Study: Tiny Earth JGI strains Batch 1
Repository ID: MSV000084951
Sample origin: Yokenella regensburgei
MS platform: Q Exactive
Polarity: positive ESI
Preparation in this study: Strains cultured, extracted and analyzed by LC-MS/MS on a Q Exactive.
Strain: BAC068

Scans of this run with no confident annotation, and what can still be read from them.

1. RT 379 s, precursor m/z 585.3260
70.0660:999[C4H8N+] 72.0816:125[C4H10N+] 84.0452:45[C4H6NO+] 86.0970:215[C5H12N+] 101.0716:332[C4H9N2O+] 115.0871:60[C5H11N2O+] 131.1184:45[C6H15N2O+] 148.0607:181[C5H10NO4+] 169.1339:131[C9H17N2O+] 197.1289:172[C10H17N2O2+] 199.1084:122[C9H15N2O3+] 226.1194:434[C10H16N3O3+] 227.1034:189[C10H15N2O4+] 242.1504:48[C11H20N3O3+] 325.1887:55[C15H25N4O4+] 339.2029:61[C15H31O8+] 344.1832:240[C15H26N3O6+] 371.1934:54[C16H27N4O6+] 438.2723:64 469.2281:34 486.2576:233[C21H36N5O8+ loss of C5H9NO] 585.3262:432[C26H45N6O9+ precursor]
Annotation: Tentatively CC(C)CC(NC(=O)C(CCC(N)=O)NC(=O)C1CCCN1C(=O)C(N)C(C)C)C(=O)NC(CCC(=O)O)C(=O)O or a related isomer (C26H44N6O9, [M+H]+). Likely class: Polypeptides. Estimated probability 0.52.
Possible structures for C26H44N6O9 [M+H]+ (probability): 0.13 CC(C)CC(NC(=O)C(CCC(N)=O)NC(=O)C1CCCN1C(=O)C(N)C(C)C)C(=O)NC(CCC(=O)O)C(=O)O; 0.87 other

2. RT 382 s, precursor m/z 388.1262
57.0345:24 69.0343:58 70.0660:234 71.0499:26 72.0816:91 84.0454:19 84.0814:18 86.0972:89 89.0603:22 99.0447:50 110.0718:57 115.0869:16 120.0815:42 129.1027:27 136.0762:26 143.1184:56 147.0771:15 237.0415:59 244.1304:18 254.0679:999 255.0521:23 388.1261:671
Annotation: Low-mass fragments fit 143.1184 C7H15N2O+, 110.0718 C5H8N3+, 86.0972 C5H12N+, 72.0816 C4H10N+. No confident formula. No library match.

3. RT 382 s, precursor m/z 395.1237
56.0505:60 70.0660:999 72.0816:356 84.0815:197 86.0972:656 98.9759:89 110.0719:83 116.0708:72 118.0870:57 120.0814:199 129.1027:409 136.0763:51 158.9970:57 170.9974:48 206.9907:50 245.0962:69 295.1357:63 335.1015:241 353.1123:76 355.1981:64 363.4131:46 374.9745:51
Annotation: Low-mass fragments fit 136.0763 C8H10NO+, 129.1027 C6H13N2O+, 120.0814 C8H10N+, 118.0870 C5H12NO2+, 116.0708 C5H10NO2+, 110.0719 C5H8N3+, 86.0972 C5H12N+, 84.0815 C5H10N+. No confident formula. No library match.
